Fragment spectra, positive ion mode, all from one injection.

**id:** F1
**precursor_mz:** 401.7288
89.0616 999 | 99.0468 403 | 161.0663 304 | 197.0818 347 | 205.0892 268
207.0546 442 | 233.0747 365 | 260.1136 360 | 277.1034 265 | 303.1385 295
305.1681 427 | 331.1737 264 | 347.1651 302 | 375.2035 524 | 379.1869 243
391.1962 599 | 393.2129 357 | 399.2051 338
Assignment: Fragments with one fitting formula: 89.0616 C4H9O2+. Commonly read as 89.0616 (polyethylene glycol unit), though other structures fit. Retention time: 4.1 min.

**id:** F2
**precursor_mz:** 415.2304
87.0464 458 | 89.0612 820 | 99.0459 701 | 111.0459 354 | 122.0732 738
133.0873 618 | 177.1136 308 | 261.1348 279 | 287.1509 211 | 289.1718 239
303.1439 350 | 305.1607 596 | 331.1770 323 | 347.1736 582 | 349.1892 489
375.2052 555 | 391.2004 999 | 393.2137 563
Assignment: Fragments with one fitting formula: 111.0459 C6H7O2+, 99.0459 C5H7O2+, 89.0612 C4H9O2+. Commonly read as 89.0612 (polyethylene glycol unit), though other structures fit. Retention time: 4.1 min.

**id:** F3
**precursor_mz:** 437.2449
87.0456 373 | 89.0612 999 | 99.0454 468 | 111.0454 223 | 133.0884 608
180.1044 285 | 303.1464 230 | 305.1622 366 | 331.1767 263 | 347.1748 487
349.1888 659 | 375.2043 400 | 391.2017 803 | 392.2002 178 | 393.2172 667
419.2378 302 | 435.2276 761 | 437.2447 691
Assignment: Precursor loses H2O to 419.2378, C2H6O to 391.2017. Fragments with one fitting formula: 89.0612 C4H9O2+, 87.0456 C4H7O2+. Commonly read as 89.0612 (polyethylene glycol unit), though other structures fit. Retention time: 4.2 min.

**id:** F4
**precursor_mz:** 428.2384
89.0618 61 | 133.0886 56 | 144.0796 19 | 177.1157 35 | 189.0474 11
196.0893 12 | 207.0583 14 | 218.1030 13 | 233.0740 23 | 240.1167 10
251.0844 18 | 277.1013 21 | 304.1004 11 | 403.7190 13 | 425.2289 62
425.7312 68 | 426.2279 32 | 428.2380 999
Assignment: Fragments with one fitting formula: 89.0618 C4H9O2+. Commonly read as 89.0618 (polyethylene glycol unit), though other structures fit. Retention time: 4.2 min.

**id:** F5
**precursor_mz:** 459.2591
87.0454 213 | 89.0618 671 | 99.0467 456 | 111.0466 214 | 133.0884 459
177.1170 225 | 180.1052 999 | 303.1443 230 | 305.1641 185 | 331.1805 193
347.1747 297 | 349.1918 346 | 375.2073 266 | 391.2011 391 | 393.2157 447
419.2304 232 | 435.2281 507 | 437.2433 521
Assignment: Fragments with one fitting formula: 89.0618 C4H9O2+, 87.0454 C4H7O2+. Commonly read as 89.0618 (polyethylene glycol unit), though other structures fit. Retention time: 4.2 min.

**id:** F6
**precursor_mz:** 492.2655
89.0622 17 | 123.0441 15 = C7H7O2+ | 133.0888 30 | 180.1058 19 | 206.0869 12
209.0834 14 | 233.0753 11 | 303.1457 11 | 349.1905 11 | 435.2323 19 = C22H36NaO7+ loss of CH3N3
437.2494 15 = C22H38NaO7+ loss of CHN3 | 467.2402 11 | 481.2721 16 | 489.2560 56 | 489.7620 27
490.2633 21 | 490.7590 15 | 492.2650 999
Assignment: Ion formula probably C23H39N3NaO7+. Another ion of the same compound would help confirm this. Estimated probability 0.53. Retention time: 4.3 min.

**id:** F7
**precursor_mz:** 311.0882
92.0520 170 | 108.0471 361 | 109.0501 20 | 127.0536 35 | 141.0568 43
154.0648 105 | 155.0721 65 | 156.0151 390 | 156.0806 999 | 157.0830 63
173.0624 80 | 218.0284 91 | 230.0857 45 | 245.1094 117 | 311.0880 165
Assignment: Formula candidates: C14H19N2O2S2+ (91% of fragment height). Retention time: 4.3 min.

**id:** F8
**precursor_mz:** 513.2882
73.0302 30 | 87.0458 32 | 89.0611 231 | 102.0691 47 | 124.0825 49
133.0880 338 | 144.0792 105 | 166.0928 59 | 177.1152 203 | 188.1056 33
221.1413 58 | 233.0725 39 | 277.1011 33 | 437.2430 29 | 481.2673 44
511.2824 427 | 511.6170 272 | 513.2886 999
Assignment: Fragments with one fitting formula: 89.0611 C4H9O2+, 87.0458 C4H7O2+, 73.0302 C3H5O2+. Commonly read as 89.0611 (polyethylene glycol unit), though other structures fit. Retention time: 4.8 min.

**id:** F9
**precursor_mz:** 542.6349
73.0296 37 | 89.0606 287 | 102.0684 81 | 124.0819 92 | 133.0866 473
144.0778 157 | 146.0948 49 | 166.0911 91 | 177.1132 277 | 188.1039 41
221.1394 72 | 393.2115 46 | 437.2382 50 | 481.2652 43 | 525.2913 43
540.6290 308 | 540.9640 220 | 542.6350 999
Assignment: Fragments with one fitting formula: 89.0606 C4H9O2+, 73.0296 C3H5O2+. Commonly read as 89.0606 (polyethylene glycol unit), though other structures fit. Retention time: 4.8 min.

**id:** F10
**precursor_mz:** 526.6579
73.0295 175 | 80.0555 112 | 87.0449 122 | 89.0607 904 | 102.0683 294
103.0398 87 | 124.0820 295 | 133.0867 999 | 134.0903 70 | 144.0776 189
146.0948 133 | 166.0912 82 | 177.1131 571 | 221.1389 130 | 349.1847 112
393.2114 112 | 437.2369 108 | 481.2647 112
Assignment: Fragments with one fitting formula: 89.0607 C4H9O2+, 87.0449 C4H7O2+, 73.0295 C3H5O2+. Commonly read as 89.0607 (polyethylene glycol unit), though other structures fit. Retention time: 4.8 min.

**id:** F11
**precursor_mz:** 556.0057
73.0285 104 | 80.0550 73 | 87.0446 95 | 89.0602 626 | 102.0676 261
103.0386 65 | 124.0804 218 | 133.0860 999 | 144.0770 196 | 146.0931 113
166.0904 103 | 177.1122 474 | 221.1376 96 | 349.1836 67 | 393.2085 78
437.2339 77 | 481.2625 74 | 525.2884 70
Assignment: Fragments with one fitting formula: 103.0386 C4H7O3+, 89.0602 C4H9O2+, 87.0446 C4H7O2+, 73.0285 C3H5O2+. Commonly read as 89.0602 (polyethylene glycol unit), though other structures fit. Retention time: 4.9 min.

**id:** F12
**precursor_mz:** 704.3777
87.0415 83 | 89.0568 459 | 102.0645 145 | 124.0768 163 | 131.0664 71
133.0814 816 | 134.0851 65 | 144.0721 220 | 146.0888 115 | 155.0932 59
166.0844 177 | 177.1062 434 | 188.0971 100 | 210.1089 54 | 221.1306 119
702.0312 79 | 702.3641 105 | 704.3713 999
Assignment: Fragments with one fitting formula: 102.0645 C3H8N3O+. Retention time: 5.1 min.

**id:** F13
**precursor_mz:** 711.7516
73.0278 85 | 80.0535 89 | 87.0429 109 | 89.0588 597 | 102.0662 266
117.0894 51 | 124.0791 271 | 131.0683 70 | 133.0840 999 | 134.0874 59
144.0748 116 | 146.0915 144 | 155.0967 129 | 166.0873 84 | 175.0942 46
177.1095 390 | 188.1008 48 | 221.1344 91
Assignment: Fragments with one fitting formula: 89.0588 C4H9O2+, 87.0429 C4H7O2+, 73.0278 C3H5O2+. Commonly read as 89.0588 (polyethylene glycol unit), though other structures fit. Retention time: 5.1 min.

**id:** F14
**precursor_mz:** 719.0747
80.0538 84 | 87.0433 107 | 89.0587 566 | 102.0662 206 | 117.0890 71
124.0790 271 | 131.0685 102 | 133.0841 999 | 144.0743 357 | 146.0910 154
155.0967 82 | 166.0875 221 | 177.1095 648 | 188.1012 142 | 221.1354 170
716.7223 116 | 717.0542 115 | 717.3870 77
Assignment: Fragments with one fitting formula: 146.0910 C5H12N3O2+, 89.0587 C4H9O2+, 87.0433 C4H7O2+. Commonly read as 89.0587 (polyethylene glycol unit), though other structures fit. Retention time: 5.1 min.

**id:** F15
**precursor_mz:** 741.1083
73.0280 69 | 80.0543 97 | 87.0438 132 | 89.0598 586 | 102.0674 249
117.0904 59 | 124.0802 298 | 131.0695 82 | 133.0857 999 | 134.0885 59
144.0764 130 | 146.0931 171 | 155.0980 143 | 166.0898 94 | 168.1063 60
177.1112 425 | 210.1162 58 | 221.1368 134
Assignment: Fragments with one fitting formula: 89.0598 C4H9O2+, 87.0438 C4H7O2+, 73.0280 C3H5O2+. Commonly read as 89.0598 (polyethylene glycol unit), though other structures fit. Retention time: 5.1 min.

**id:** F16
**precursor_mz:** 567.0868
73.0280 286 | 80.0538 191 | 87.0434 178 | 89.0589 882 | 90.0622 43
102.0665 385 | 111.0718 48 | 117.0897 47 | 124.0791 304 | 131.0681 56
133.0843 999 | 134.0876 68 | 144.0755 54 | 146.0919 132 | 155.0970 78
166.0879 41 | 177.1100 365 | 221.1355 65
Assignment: Fragments with one fitting formula: 144.0755 C5H10N3O2+, 89.0589 C4H9O2+, 87.0434 C4H7O2+, 73.0280 C3H5O2+. Commonly read as 89.0589 (polyethylene glycol unit), though other structures fit. Retention time: 5.1 min.

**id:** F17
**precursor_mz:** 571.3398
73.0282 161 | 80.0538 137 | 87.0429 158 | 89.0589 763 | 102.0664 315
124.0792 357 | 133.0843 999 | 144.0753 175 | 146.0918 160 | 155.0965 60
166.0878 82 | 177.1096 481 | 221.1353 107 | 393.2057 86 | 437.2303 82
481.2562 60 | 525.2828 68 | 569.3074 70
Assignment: Fragments with one fitting formula: 144.0753 C5H10N3O2+, 89.0589 C4H9O2+, 87.0429 C4H7O2+, 73.0282 C3H5O2+. Commonly read as 89.0589 (polyethylene glycol unit), though other structures fit. Retention time: 5.2 min.

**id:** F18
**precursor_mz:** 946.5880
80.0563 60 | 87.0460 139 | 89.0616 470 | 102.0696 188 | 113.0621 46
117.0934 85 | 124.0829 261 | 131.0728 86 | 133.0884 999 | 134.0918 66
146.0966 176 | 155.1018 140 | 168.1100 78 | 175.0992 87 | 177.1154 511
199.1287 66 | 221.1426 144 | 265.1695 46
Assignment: Fragments with one fitting formula: 89.0616 C4H9O2+, 87.0460 C4H7O2+. Commonly read as 89.0616 (polyethylene glycol unit), though other structures fit. Retention time: 5.3 min.

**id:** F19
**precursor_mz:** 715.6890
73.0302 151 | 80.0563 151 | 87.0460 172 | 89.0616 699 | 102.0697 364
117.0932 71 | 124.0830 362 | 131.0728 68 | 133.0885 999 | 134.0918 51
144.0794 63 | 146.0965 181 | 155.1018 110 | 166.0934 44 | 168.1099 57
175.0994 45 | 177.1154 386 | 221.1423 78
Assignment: Fragments with one fitting formula: 89.0616 C4H9O2+, 87.0460 C4H7O2+, 73.0302 C3H5O2+. Commonly read as 89.0616 (polyethylene glycol unit), though other structures fit. Retention time: 5.3 min.

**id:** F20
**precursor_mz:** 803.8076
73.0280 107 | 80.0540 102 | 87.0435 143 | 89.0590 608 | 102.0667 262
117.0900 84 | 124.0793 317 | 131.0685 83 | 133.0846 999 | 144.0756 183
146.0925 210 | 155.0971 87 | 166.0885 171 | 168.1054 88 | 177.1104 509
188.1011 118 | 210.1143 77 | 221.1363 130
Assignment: Fragments with one fitting formula: 89.0590 C4H9O2+, 87.0435 C4H7O2+, 73.0280 C3H5O2+. Commonly read as 89.0590 (polyethylene glycol unit), though other structures fit. Retention time: 5.6 min.

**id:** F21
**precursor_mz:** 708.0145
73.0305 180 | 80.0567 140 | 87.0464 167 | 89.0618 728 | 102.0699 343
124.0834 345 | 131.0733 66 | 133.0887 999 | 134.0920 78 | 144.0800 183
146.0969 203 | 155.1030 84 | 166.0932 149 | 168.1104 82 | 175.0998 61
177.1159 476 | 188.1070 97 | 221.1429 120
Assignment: Fragments with one fitting formula: 89.0618 C4H9O2+. Commonly read as 89.0618 (polyethylene glycol unit), though other structures fit. Retention time: 5.7 min.

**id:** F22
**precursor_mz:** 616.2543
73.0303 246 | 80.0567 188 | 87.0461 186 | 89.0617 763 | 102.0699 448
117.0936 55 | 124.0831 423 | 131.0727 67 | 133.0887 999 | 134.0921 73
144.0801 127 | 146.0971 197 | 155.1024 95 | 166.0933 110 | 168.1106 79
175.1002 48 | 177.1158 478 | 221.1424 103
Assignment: Fragments with one fitting formula: 89.0617 C4H9O2+, 87.0461 C4H7O2+, 73.0303 C3H5O2+. Commonly read as 89.0617 (polyethylene glycol unit), though other structures fit. Retention time: 5.7 min.

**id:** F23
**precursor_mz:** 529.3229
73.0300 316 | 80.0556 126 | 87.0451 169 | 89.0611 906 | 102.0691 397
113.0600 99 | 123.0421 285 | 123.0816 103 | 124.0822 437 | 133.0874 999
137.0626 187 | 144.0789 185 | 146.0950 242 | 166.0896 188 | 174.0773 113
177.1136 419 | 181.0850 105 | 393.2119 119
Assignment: Fragments with one fitting formula: 89.0611 C4H9O2+, 87.0451 C4H7O2+, 73.0300 C3H5O2+. Commonly read as 89.0611 (polyethylene glycol unit), though other structures fit. Retention time: 5.7 min.

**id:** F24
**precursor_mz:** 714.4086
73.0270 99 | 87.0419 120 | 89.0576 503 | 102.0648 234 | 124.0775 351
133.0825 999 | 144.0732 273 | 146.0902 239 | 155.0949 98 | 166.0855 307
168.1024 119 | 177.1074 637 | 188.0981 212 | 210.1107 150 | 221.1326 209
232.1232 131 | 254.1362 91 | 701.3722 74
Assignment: Fragments with one fitting formula: 124.0775 C7H10NO+, 102.0648 C3H8N3O+, 73.0270 C3H5O2+. Retention time: 5.8 min.

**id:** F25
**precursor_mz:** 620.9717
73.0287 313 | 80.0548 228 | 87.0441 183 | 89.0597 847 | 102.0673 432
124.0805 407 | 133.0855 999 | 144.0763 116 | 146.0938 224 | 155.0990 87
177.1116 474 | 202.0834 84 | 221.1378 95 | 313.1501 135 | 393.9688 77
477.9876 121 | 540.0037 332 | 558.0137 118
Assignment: Fragments with one fitting formula: 89.0597 C4H9O2+, 87.0441 C4H7O2+, 73.0287 C3H5O2+. Commonly read as 89.0597 (polyethylene glycol unit), though other structures fit. Retention time: 5.8 min.

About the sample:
Species: Homo sapiens
Mass spectrometer: maXis
Extract: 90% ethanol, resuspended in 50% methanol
Material: feces (swab extract)
Method: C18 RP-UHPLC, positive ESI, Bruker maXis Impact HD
Title: feeding study
Tags: human, fecal, swab wash test
